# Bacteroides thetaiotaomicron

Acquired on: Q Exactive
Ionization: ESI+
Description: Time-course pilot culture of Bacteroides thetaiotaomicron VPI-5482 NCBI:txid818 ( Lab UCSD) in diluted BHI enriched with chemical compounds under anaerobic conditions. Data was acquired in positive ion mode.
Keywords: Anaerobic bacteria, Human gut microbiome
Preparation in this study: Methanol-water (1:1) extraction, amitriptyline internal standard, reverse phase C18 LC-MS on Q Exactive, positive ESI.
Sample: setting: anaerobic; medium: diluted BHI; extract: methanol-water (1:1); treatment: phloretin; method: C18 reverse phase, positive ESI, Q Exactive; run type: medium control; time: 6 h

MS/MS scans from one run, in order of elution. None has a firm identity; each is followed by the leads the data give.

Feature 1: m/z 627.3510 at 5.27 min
70.0655 = 100 C4H8N+
72.0811 = 2
86.0966 = 5 C5H12N+
120.0807 = 7 C8H10N+
127.0867 = 18 C6H11N2O+
155.0817 = 31 C7H11N2O2+
183.1496 = 8 C10H19N2O+
217.1339 = 22 C13H17N2O+
229.1550 = 87 C11H21N2O3+
245.1294 = 10 C14H17N2O2+
252.1353 = 3
270.1446 = 3
286.1764 = 20 C13H24N3O4+
302.1695 = 2
337.2231 = 5
383.2295 = 43 C18H31N4O5+
Result: [M+H]+ of C32H46N6O7; probably Isoleucine, L-prolyl-phenylalanyl-prolylglycyl-prolyl-, CCC(C)C(NC(=O)C1CCCN1C(=O)CNC(=O)C1CCCN1C(=O)C(Cc1ccccc1)NC(=O)C1CCCN1)C(=O)O or a near isomer. Likely class: Polypeptides.
Chance of each structure for C32H46N6O7 [M+H]+: 0.74 Isoleucine, L-prolyl-phenylalanyl-prolylglycyl-prolyl-, CCC(C)C(NC(=O)C1CCCN1C(=O)CNC(=O)C1CCCN1C(=O)C(Cc1ccccc1)NC(=O)C1CCCN1)C(=O)O | 0.26 not listed

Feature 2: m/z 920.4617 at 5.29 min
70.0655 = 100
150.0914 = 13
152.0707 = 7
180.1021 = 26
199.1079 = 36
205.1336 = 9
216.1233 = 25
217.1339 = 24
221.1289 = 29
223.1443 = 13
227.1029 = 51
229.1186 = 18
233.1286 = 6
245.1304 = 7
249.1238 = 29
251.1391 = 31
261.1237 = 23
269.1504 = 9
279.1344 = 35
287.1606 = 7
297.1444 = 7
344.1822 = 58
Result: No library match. No formula scored well. Fragments with one fitting formula: 152.0707 C8H10NO2+, 150.0914 C9H12NO+, 70.0655 C4H8N+. Possible markers: 70.0655 (proline immonium).

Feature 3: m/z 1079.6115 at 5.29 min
70.0655 = 100 C4H8N+
86.0966 = 74 C5H12N+
98.0600 = 21 C5H8NO+
126.0553 = 20 C6H8NO2+
126.0916 = 13 C7H12NO+
141.1026 = 7 C7H13N2O+
155.0817 = 5 C7H11N2O2+
155.1180 = 10 C8H15N2O+
167.1180 = 10 C9H15N2O+
183.1488 = 21 C10H19N2O+
195.1130 = 15 C10H15N2O2+
200.1395 = 58 C9H18N3O2+
211.1447 = 17 C11H19N2O2+
215.1393 = 31 C10H19N2O3+
228.1345 = 20 C10H18N3O3+
230.1133 = 12 C9H16N3O4+
280.2030 = 9 C15H26N3O2+
294.1810 = 9 C15H24N3O3+
308.1973 = 28 C16H26N3O3+
325.1882 = 7
391.2332 = 9
409.2437 = 8
Result: [M+H]+ of C49H82N12O15; a weak lead is CCC(C)C(NC(=O)C(N)CC(N)=O)C(=O)N1CCCC1C(=O)N1CCCC1C(=O)NC(CC(C)C)C(=O)NC(C(=O)NC(CCC(N)=O)C(=O)NC(C(=O)N1CCCC1C(=O)NC(C(=O)O)C(C)C)C(C)O)C(C)O or something close to it.
Chance of each structure for C49H82N12O15 [M+H]+: 0.25 CCC(C)C(NC(=O)C(N)CC(N)=O)C(=O)N1CCCC1C(=O)N1CCCC1C(=O)NC(CC(C)C)C(=O)NC(C(=O)NC(CCC(N)=O)C(=O)NC(C(=O)N1CCCC1C(=O)NC(C(=O)O)C(C)C)C(C)O)C(C)O | 0.75 not listed

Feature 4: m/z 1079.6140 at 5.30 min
70.0655 = 100 C4H8N+
72.0814 = 6 C4H10N+
86.0967 = 82 C5H12N+
98.0605 = 15 C5H8NO+
126.0554 = 23 C6H8NO2+
126.0918 = 10 C7H12NO+
155.1185 = 12 C8H15N2O+
167.1185 = 15 C9H15N2O+
183.1134 = 6 C9H15N2O2+
183.1494 = 21 C10H19N2O+
195.1138 = 17 C10H15N2O2+
200.1397 = 50 C9H18N3O2+
211.1455 = 13
212.1035 = 6 C9H14N3O3+
215.1391 = 39 C10H19N2O3+
228.1360 = 14
230.1143 = 12
280.2028 = 7 C15H26N3O2+
308.1958 = 30
409.2480 = 9
567.8494 = 6
813.8723 = 6
Result: [M+H]+ of C49H82N12O15; a weak lead is CCC(C)C(NC(=O)C(N)CC(N)=O)C(=O)N1CCCC1C(=O)N1CCCC1C(=O)NC(CC(C)C)C(=O)NC(C(=O)NC(CCC(N)=O)C(=O)NC(C(=O)N1CCCC1C(=O)NC(C(=O)O)C(C)C)C(C)O)C(C)O or something close to it.
Chance of each structure for C49H82N12O15 [M+H]+: 0.25 CCC(C)C(NC(=O)C(N)CC(N)=O)C(=O)N1CCCC1C(=O)N1CCCC1C(=O)NC(CC(C)C)C(=O)NC(C(=O)NC(CCC(N)=O)C(=O)NC(C(=O)N1CCCC1C(=O)NC(C(=O)O)C(C)C)C(C)O)C(C)O | 0.75 not listed

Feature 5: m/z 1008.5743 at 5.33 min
70.0655 = 100 C4H8N+
72.0814 = 10 C4H10N+
84.0448 = 18 C4H6NO+
86.0969 = 15 C5H12N+
101.0711 = 35 C4H9N2O+
115.0869 = 17 C5H11N2O+
133.0616 = 4 C4H9N2O3+
140.1441 = 4 C9H18N+
169.1344 = 14 C9H17N2O+
197.1288 = 21 C10H17N2O2+
198.1249 = 11
207.0643 = 4
224.1402 = 5 C11H18N3O2+
226.1190 = 72 C10H16N3O3+
229.1549 = 4 C11H21N2O3+
230.1142 = 23
231.2755 = 4
242.1501 = 5 C11H20N3O3+
243.1353 = 7
325.1872 = 8
339.2046 = 15
625.8038 = 5
Result: Likely formula C46H77N11O14 ([M+H]+, ion C46H78N11O14+).
Chance of each structure for C46H77N11O14 [M+H]+: 0.27 CCC(C)C(NC(=O)C(CCC(=O)O)NC(=O)C(CC(C)C)NC(=O)C(CCC(N)=O)NC(=O)C1CCCN1C(=O)C(N)C(C)C)C(=O)NC(C(=O)N1CCCC1C(=O)NC(CC(N)=O)C(=O)O)C(C)C | 0.73 not listed

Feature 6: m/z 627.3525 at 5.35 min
70.0655 = 100 C4H8N+
72.0811 = 8 C4H10N+
84.0810 = 5 C5H10N+
86.0966 = 13 C5H12N+
116.0704 = 3
120.0809 = 10 C8H10N+
127.0869 = 14 C6H11N2O+
155.0816 = 22 C7H11N2O2+
157.0974 = 6 C7H13N2O2+
183.1498 = 8 C10H19N2O+
185.0922 = 7 C8H13N2O3+
199.1235 = 4 C13H15N2+
205.1190 = 3
217.1342 = 14 C13H17N2O+
229.1549 = 62 C11H21N2O3+
244.1291 = 6 C10H18N3O4+
245.1290 = 8 C14H17N2O2+
286.1763 = 14 C13H24N3O4+
298.1930 = 4
302.1714 = 19 C13H24N3O5+
337.2229 = 4
383.2294 = 29 C18H31N4O5+
Result: [M+H]+ of C32H46N6O7; probably Isoleucine, L-prolyl-phenylalanyl-prolylglycyl-prolyl-, CCC(C)C(NC(=O)C1CCCN1C(=O)CNC(=O)C1CCCN1C(=O)C(Cc1ccccc1)NC(=O)C1CCCN1)C(=O)O or a near isomer. Likely class: Polypeptides.
Chance of each structure for C32H46N6O7 [M+H]+: 0.73 Isoleucine, L-prolyl-phenylalanyl-prolylglycyl-prolyl-, CCC(C)C(NC(=O)C1CCCN1C(=O)CNC(=O)C1CCCN1C(=O)C(Cc1ccccc1)NC(=O)C1CCCN1)C(=O)O | 0.27 not listed

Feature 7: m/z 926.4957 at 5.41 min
70.0655 = 100 C4H8N+
72.0812 = 9 C4H10N+
86.0963 = 8 C5H12N+
98.0601 = 12 C5H8NO+
120.0810 = 29 C8H10N+
126.0553 = 4 C6H8NO2+
146.1332 = 3
147.0763 = 4
148.0609 = 4
167.1188 = 4 C9H15N2O+
167.8311 = 3
169.1336 = 18 C9H17N2O+
195.1127 = 5 C10H15N2O2+
197.1294 = 11 C10H17N2O2+
217.1339 = 12 C13H17N2O+
244.1299 = 4
245.1096 = 6
245.1300 = 11
341.1849 = 4
Result: [M+H]+ of C45H67N9O12; a weak lead is CCC(C)C(NC(=O)C(Cc1ccccc1)NC(=O)C1CCCN1C(=O)C1CCCN1C(=O)C(N)C(C)C)C(=O)NC(CCC(N)=O)C(=O)N1CCCC1C(=O)NC(CCC(=O)O)C(=O)O or something close to it.
Chance of each structure for C45H67N9O12 [M+H]+: 0.15 CCC(C)C(NC(=O)C(Cc1ccccc1)NC(=O)C1CCCN1C(=O)C1CCCN1C(=O)C(N)C(C)C)C(=O)NC(CCC(N)=O)C(=O)N1CCCC1C(=O)NC(CCC(=O)O)C(=O)O | 0.04 CC(C)CC(NC(=O)C(Cc1ccccc1)NC(=O)C1CCCN1C(=O)C1CCCN1C(=O)C(N)C(C)C)C(=O)NC(CCC(N)=O)C(=O)N1CCCC1C(=O)NC(CCC(=O)O)C(=O)O (in silico) | 0.81 not listed

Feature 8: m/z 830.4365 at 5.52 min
70.0654 = 100 C4H8N+
72.0812 = 15 C4H10N+
86.0967 = 23 C5H12N+
127.0869 = 10 C6H11N2O+
155.0830 = 6
165.7979 = 6
171.0768 = 21 C7H11N2O3+
184.1084 = 7 C8H14N3O2+
212.1034 = 31 C9H14N3O3+
229.1551 = 70 C11H21N2O3+
263.1400 = 7 C14H19N2O3+
265.2050 = 7
424.7890 = 7
440.2527 = 12
Result: Likely formula C39H59N9O11 ([M+H]+, ion C39H60N9O11+). This scan alone may not settle the call.

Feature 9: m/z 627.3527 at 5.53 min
70.0656 = 100 C4H8N+
71.0688 = 4
72.0811 = 9 C4H10N+
86.0966 = 15 C5H12N+
104.9899 = 3
110.0714 = 4
120.0811 = 8 C8H10N+
127.0868 = 11 C6H11N2O+
155.0818 = 23 C7H11N2O2+
183.1487 = 7 C10H19N2O+
217.1342 = 12 C13H17N2O+
229.1551 = 57 C11H21N2O3+
245.1286 = 6 C14H17N2O2+
270.1445 = 4
286.1765 = 12 C13H24N3O4+
330.0976 = 3
383.2297 = 20 C18H31N4O5+
Result: [M+H]+ of C32H46N6O7; probably Isoleucine, L-prolyl-phenylalanyl-prolylglycyl-prolyl-, CCC(C)C(NC(=O)C1CCCN1C(=O)CNC(=O)C1CCCN1C(=O)C(Cc1ccccc1)NC(=O)C1CCCN1)C(=O)O or a near isomer. Likely class: Polypeptides.
Chance of each structure for C32H46N6O7 [M+H]+: 0.74 Isoleucine, L-prolyl-phenylalanyl-prolylglycyl-prolyl-, CCC(C)C(NC(=O)C1CCCN1C(=O)CNC(=O)C1CCCN1C(=O)C(Cc1ccccc1)NC(=O)C1CCCN1)C(=O)O | 0.26 not listed

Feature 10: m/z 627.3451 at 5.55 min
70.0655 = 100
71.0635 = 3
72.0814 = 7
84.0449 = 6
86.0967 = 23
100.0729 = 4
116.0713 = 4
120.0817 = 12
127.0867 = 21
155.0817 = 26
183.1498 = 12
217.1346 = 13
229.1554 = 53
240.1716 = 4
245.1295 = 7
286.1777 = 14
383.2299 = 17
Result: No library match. No formula scored well. Fragments with one fitting formula: 155.0817 C7H11N2O2+, 127.0867 C6H11N2O+, 86.0967 C5H12N+, 84.0449 C4H6NO+, 72.0814 C4H10N+, 70.0655 C4H8N+. Possible markers: 86.0967 (leucine or isoleucine immonium), 70.0655 (proline immonium).

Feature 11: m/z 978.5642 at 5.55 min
70.0656 = 100 C4H8N+
86.0967 = 10 C5H12N+
98.0603 = 5 C5H8NO+
115.0867 = 15 C5H11N2O+
126.0553 = 4
144.8187 = 3
173.1278 = 4
198.1238 = 6 C9H16N3O2+
200.1390 = 4
219.8661 = 4
226.0834 = 4
226.1189 = 43 C10H16N3O3+
229.1549 = 57 C11H21N2O3+
243.1075 = 5
323.1326 = 3
326.1462 = 3
326.2076 = 89
340.1618 = 24
357.1913 = 3
425.2474 = 3
453.2463 = 5
626.5143 = 3
Result: Ion formula probably C45H76N11O13+.

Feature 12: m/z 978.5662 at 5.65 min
53.0445 = 4
59.9536 = 5
70.0655 = 96 C4H8N+
86.0966 = 12 C5H12N+
91.8861 = 7
97.0701 = 5
115.0868 = 18 C5H11N2O+
198.1247 = 9 C9H16N3O2+
226.1190 = 44 C10H16N3O3+
229.1549 = 47 C11H21N2O3+
255.2230 = 6
323.1353 = 8
326.2069 = 100 C16H28N3O4+
340.1619 = 22
426.0867 = 6
453.2447 = 7
686.2017 = 6
Result: Ion formula probably C45H76N11O13+.

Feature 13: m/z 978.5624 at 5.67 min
70.0655 = 100 C4H8N+
86.0967 = 13 C5H12N+
104.9724 = 5
115.0868 = 13 C5H11N2O+
143.0060 = 6
160.0879 = 5 C9H10N3+
173.1289 = 9 C8H17N2O2+
195.1137 = 7 C10H15N2O2+
226.1187 = 53 C10H16N3O3+
229.1549 = 58 C11H21N2O3+
326.2071 = 89 C16H28N3O4+
340.1609 = 19
425.2538 = 5
555.5362 = 6 C36H67N4+
644.3013 = 6
Result: Ion formula probably C45H76N11O13+.

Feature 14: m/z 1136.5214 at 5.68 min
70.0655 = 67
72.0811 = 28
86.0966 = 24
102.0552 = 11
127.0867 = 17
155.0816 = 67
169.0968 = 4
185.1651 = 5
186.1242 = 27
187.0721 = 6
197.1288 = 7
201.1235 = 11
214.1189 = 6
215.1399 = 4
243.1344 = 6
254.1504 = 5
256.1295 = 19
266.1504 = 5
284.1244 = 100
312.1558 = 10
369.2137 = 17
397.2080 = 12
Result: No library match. No formula scored well. Fragments with one fitting formula: 155.0816 C7H11N2O2+, 127.0867 C6H11N2O+, 102.0552 C4H8NO2+, 86.0966 C5H12N+, 72.0811 C4H10N+, 70.0655 C4H8N+. Possible markers: 86.0966 (leucine or isoleucine immonium), 70.0655 (proline immonium).

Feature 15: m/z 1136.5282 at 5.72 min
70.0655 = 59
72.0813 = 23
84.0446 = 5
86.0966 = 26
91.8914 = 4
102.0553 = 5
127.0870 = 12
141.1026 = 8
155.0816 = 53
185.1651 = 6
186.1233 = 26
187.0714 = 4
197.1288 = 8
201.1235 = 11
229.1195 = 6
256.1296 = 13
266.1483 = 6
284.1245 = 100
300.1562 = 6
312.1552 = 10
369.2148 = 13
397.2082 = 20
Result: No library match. No formula scored well. Fragments with one fitting formula: 155.0816 C7H11N2O2+, 141.1026 C7H13N2O+, 127.0870 C6H11N2O+, 102.0553 C4H8NO2+, 86.0966 C5H12N+, 84.0446 C4H6NO+, 72.0813 C4H10N+, 70.0655 C4H8N+. Possible markers: 86.0966 (leucine or isoleucine immonium), 70.0655 (proline immonium).
